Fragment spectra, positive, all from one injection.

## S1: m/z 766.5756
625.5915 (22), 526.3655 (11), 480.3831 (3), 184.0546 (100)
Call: The ion is C44H81NO7P+. This scan alone may not settle the call. Much of the strong signal is not assigned to this ion. RT 1175 s.

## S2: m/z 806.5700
806.5687 (33, C44H82NNaO8P+ precursor), 747.4947 (55, C41H73NaO8P+ loss of C3H9N), 623.5024 (100), 601.5201 (24, C39H69O4+), 491.2546 (3), 184.0737 (3), 146.9821 (42, C2H5NaO4P+)
Call: Likely the lipid PC 36:3 (C44H82NO8P, [M+Na]+). RT 1176 s.

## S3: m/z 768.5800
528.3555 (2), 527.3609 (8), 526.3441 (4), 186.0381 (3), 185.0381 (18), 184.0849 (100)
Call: Best ion formula, uncertain: C44H81NO7P+. The selected precursor is its M+2 isotope peak. RT 1177 s.

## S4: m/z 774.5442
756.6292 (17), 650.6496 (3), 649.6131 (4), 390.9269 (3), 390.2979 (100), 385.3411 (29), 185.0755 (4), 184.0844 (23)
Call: Best ion formula, uncertain: C45H77NO7P+. This scan alone may not settle the call. RT 1191 s.

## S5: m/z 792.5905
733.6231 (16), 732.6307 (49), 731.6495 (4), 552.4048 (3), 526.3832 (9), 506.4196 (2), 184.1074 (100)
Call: Best ion formula, uncertain: C46H83NO7P+. Much of the strong signal is not assigned to this ion. RT 1193 s.

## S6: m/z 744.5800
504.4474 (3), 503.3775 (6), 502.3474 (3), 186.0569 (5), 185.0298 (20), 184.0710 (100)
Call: Best ion formula, uncertain: C42H81NO7P+. The selected precursor is its M+2 isotope peak. RT 1195 s.

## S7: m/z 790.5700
790.5752 (14, C44H82NNaO7P+ precursor), 732.5048 (24), 731.5010 (100, C41H73NaO7P+ loss of C3H9N), 608.5118 (10), 607.5085 (43), 586.5296 (4), 585.5260 (18, C39H69O3+), 146.9823 (20, C2H5NaO4P+)
Call: C44H82NNaO7P+; most likely C44H82NO7P as [M+Na]+. No structure assigned. Likely class: Glycerophospholipids. RT 1195 s.

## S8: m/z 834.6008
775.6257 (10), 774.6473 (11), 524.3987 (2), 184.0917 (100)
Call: Best ion formula, uncertain: C48H85NO8P+. Much of the strong signal is not assigned to this ion. RT 1209 s.

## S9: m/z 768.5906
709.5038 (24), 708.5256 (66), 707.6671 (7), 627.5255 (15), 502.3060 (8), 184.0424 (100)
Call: Best ion formula, uncertain: C44H83NO7P+. RT 1212 s.

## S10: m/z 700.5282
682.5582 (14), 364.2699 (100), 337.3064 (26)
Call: The ion is C39H75NO7P+. This scan alone may not settle the call. RT 1228 s.

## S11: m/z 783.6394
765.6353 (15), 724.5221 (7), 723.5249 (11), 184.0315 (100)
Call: Best ion formula, uncertain: C45H88N2O6P+. This scan alone may not settle the call. RT 1240 s.

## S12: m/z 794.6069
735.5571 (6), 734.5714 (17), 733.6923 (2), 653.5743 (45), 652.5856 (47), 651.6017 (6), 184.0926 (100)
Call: Best ion formula, uncertain: C46H85NO7P+. RT 1242 s.

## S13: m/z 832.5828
832.5840 (5, C46H84NNaO8P+ precursor), 773.5107 (17, C43H75NaO8P+ loss of C3H9N), 649.5181 (100), 627.5361 (15, C41H71O4+), 489.2388 (4, C25H39NaO6P+), 341.3061 (7, C21H41O3+), 146.9821 (38, C2H5NaO4P+)
Call: Tentatively the lipid PC 38:4 (C46H84NO8P, [M+Na]+). RT 1246 s.

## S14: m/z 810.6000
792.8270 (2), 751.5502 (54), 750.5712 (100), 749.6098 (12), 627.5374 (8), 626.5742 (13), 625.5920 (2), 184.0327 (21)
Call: Best ion formula, uncertain: C46H85NO8P+. RT 1254 s.

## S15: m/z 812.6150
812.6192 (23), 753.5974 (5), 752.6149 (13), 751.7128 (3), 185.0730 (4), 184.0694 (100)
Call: Best ion formula, uncertain: C46H87NO8P+. RT 1264 s.

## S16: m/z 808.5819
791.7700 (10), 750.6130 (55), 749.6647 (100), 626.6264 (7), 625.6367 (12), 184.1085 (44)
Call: Best ion formula, uncertain: C44H84NNaO8P+. This scan alone may not settle the call. Much of the strong signal is not assigned to this ion. RT 1267 s.

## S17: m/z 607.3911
607.3928 (2, C38H56O4P+ precursor), 551.3302 (27, C34H48O4P+ loss of C4H8), 495.2668 (100, C30H40O4P+ loss of C8H16), 439.2039 (25, C26H32O4P+ loss of C12H24), 383.1418 (2)
Call: C38H56O4P+; most likely C38H55O4P as [M+H]+. No structure assigned. Likely class: Organic phosphoric acids and derivatives. RT 1269 s.
Structure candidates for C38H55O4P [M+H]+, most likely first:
CC(C)(C)c1ccc(OP(=O)(Oc2ccc(C(C)(C)C)cc2C(C)(C)C)Oc2ccc(C(C)(C)C)cc2C(C)(C)C)cc1 (in silico) 0.16
(2-tert-butylphenyl) bis(2,4-ditert-butylphenyl) phosphate, CC(C)(C)c1ccc(OP(=O)(Oc2ccccc2C(C)(C)C)Oc2ccc(C(C)(C)C)cc2C(C)(C)C)c(C(C)(C)C)c1 0.04
something else 0.80

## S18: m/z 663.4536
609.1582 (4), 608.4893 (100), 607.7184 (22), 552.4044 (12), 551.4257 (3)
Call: The ion is C42H64O4P+. This scan alone may not settle the call. Much of the strong signal is not assigned to this ion. RT 1276 s.

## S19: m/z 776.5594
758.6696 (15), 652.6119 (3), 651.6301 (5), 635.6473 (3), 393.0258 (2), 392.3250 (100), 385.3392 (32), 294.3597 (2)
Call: The ion is C45H79NO7P+. This scan alone may not settle the call. RT 1288 s.

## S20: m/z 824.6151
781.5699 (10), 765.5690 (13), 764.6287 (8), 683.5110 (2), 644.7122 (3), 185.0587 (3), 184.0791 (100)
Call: Best ion formula, uncertain: C47H87NO8P+. Much of the strong signal is not assigned to this ion. RT 1293 s.

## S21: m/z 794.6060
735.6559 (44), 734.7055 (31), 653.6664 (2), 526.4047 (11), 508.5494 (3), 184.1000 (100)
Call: Best ion formula, uncertain: C46H85NO7P+. This scan alone may not settle the call. RT 1295 s.

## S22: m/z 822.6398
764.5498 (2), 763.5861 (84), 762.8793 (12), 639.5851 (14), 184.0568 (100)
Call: Best ion formula, uncertain: C48H89NO7P+. This scan alone may not settle the call. RT 1300 s.

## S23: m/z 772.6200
631.6486 (5), 630.6506 (3), 503.3914 (4), 502.4225 (3), 186.0730 (2), 185.0553 (12), 184.0962 (100, C9H14NO3+)
Call: Best ion formula, uncertain: C44H87NO7P+. This scan alone may not settle the call. RT 1302 s.

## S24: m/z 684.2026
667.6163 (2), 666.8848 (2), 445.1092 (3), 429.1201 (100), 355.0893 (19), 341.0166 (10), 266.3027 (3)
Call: Likely siloxane background ion. This scan alone may not settle the call. RT 1308 s.

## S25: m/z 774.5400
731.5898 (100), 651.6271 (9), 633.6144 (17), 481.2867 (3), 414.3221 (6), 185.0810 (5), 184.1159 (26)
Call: The ion is C43H78NNaO7P+. Another ion of the same compound would help confirm this. Much of the strong signal is not assigned to this ion. RT 1312 s.

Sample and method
Organism or sample type: Homo sapiens
MS platform: LTQ Velos ETD
Method: LC-MS/MS lipidomics, positive mode
Material: blood plasma
Project: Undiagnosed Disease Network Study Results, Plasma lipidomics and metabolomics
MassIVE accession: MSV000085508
